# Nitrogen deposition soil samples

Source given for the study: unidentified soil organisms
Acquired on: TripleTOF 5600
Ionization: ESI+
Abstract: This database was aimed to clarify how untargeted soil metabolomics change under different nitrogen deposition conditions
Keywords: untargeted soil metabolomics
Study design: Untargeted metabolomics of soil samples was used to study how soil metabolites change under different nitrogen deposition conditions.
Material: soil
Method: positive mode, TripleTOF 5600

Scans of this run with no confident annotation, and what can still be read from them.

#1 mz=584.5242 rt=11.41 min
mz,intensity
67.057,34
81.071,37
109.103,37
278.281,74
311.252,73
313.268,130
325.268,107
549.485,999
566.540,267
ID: C35H70NO5+; most likely C35H66O5 as [M+NH4]+. No structure assigned. A better scan would help confirm this.
Assigned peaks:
  549.485 C35H65O4+

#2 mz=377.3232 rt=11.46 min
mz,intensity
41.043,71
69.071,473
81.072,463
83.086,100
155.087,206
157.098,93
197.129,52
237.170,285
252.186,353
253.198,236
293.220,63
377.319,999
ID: Composition C28H41+; not identified further. A better scan would help confirm this.
Assigned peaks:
  69.071 C5H9+
  83.086 C6H11+
  155.087 C12H11+
  253.198 C19H25+
  377.319 C28H41+ (precursor)
Ranked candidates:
  5,6-Epoxyergosterol, CC(C)C(C)C=CC(C)C1CCC2C3=CC4OC45CC(O)CCC5(C)C3CCC21C as [M+H-2H2O]+: 17%
  1alpha-hydroxyvitamin D2, C=C1C(=CC=C2CCCC3(C)C2CCC3C(C)C=CC(C)C(C)C)CC(O)CC1O as [M+H-2H2O]+: 4%
  Cc1c2c(cc3c1CCC1(C)C3=CCC1C(C)C=CC(C)C(C)C)CCCC2 as [M+H]+: 3%
  not listed: 76%

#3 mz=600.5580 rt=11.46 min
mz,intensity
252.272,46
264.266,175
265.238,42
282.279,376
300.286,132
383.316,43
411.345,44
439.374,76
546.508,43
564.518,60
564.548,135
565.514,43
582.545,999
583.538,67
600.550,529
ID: Candidate ion formulas, none certain: C36H74NO5+, score 0.93. Top candidate: [M+H]+ of C36H73NO5. Assuming C36H74NO5+: fragments: 582.545 C36H72NO4+, 546.508 C32H68NO5+, 282.279 C18H36NO+, 252.272 C17H34N+.

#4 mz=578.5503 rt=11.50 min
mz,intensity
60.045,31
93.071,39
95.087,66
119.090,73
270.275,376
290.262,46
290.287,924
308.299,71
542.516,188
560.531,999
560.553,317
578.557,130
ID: Ion formula probably C37H72NO3+. A better scan would help confirm this.

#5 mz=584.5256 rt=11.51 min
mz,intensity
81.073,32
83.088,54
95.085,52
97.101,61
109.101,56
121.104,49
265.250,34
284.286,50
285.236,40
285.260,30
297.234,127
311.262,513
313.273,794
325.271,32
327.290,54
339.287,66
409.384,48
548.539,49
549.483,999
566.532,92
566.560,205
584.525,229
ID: Composition C35H70NO5+; not identified further. A better scan would help confirm this.

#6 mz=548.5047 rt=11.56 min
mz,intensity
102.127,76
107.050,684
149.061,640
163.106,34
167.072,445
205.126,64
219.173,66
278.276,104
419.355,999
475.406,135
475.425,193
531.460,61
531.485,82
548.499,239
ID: Tentatively Irganox 1076, CCCCCCCCCCCCCCCCCCOC(=O)CCc1cc(C(C)(C)C)c(O)c(C(C)(C)C)c1 or a related isomer (C35H62O3, [M+NH4]+).
Assigned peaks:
  107.050 C7H7O+
  149.061 C9H9O2+
  167.072 C9H11O3+
  219.173 C15H23O+
  419.355 C27H47O3+
Ranked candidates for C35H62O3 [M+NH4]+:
  Irganox 1076, CCCCCCCCCCCCCCCCCCOC(=O)CCc1cc(C(C)(C)C)c(O)c(C(C)(C)C)c1: 60%
  octadecyl 3-(2,3-ditert-butyl-4-hydroxyphenyl)propanoate, CCCCCCCCCCCCCCCCCCOC(=O)CCc1ccc(O)c(C(C)(C)C)c1C(C)(C)C: 6%
  octadecyl 3-(2,6-ditert-butyl-4-hydroxyphenyl)propanoate, CCCCCCCCCCCCCCCCCCOC(=O)CCc1c(C(C)(C)C)cc(O)cc1C(C)(C)C: 5%
  CC(C)CCCCCCCCCCCCCCCOC(=O)CCc1cc(C(C)(C)C)c(O)c(C(C)(C)C)c1: 3%
  not listed: 26%

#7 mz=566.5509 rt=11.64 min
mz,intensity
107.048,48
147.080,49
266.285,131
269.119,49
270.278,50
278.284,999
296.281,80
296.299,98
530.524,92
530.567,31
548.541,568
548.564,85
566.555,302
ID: Tentatively the lipid Cer 36:1;O2 (C36H71NO3, [M+H]+).
Assigned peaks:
  107.048 C7H7O+
  147.080 C10H11O+
  266.285 C18H36N+
  270.278 C17H36NO+
  278.284 C19H36N+
  548.541 C36H70NO2+
  566.555 C36H72NO3+ (precursor)

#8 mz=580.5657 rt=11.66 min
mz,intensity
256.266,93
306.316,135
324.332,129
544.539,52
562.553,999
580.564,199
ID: Tentatively the lipid Cer 37:1;O2 (C37H73NO3, [M+H]+).
Assigned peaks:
  256.266 C16H34NO+
  306.316 C21H40N+
  562.553 C37H72NO2+
  580.564 C37H74NO3+ (precursor)
